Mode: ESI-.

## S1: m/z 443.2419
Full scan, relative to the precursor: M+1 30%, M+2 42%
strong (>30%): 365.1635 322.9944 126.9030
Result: Best ion formula, uncertain: C20H40ClO8-. Another ion of the same compound would help confirm this. Some main peaks are unassigned, so the spectrum may be mixed. Retention time: 8.9 min.

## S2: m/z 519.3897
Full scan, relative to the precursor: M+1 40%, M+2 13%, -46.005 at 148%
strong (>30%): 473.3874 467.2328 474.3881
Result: Best ion formula, uncertain: C28H55O8-. A better scan would help confirm this. Retention time: 8.9 min.

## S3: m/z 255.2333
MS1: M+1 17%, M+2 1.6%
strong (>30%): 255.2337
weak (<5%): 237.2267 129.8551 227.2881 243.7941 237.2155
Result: Best ion formula, uncertain: C16H31O2-. Retention time: 8.9 min.

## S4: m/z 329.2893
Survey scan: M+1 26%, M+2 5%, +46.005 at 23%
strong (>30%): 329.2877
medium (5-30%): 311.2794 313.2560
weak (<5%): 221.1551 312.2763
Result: Best ion formula, uncertain: C20H41OS-. A better scan would help confirm this. Retention time: 8.9 min.

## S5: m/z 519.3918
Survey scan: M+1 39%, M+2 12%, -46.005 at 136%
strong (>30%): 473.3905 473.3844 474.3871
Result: Best ion formula, uncertain: C28H55O8-. Retention time: 8.9 min.

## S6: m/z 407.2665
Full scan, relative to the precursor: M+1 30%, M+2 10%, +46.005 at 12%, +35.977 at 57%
strong (>30%): 389.2558 [C20H37O7- (loss of H2O)] 407.2675 [C20H39O8- precursor] 390.2587
medium (5-30%): 391.2573
weak (<5%): 363.2139
Result: Composition C20H39O8-; not identified further. A better scan would help confirm this. Retention time: 9.0 min.

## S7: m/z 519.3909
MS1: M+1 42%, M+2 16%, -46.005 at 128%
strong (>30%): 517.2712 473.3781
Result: Composition C28H55O8-; not identified further. A better scan would help confirm this. Some main peaks are unassigned, so the spectrum may be mixed. Retention time: 9.0 min.

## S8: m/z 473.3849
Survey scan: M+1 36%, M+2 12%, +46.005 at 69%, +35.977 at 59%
strong (>30%): 473.3863 [C27H53O6- precursor]
medium (5-30%): 457.3524 [C26H49O6- (loss of CH4)] 387.2747 [C21H39O6- (loss of C6H14)] 211.1935 219.0840
Result: Best ion formula, uncertain: C27H53O6-. Another ion of the same compound would help confirm this. Retention time: 9.0 min.

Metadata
Organism or sample type: Asparagopsis taxiformis
Mass spectrometer: Bruker timsTOF
Time: Spring
Sampling year: 2022
Material: gametophyte thalli
Sample: fractiontype: B'
Study: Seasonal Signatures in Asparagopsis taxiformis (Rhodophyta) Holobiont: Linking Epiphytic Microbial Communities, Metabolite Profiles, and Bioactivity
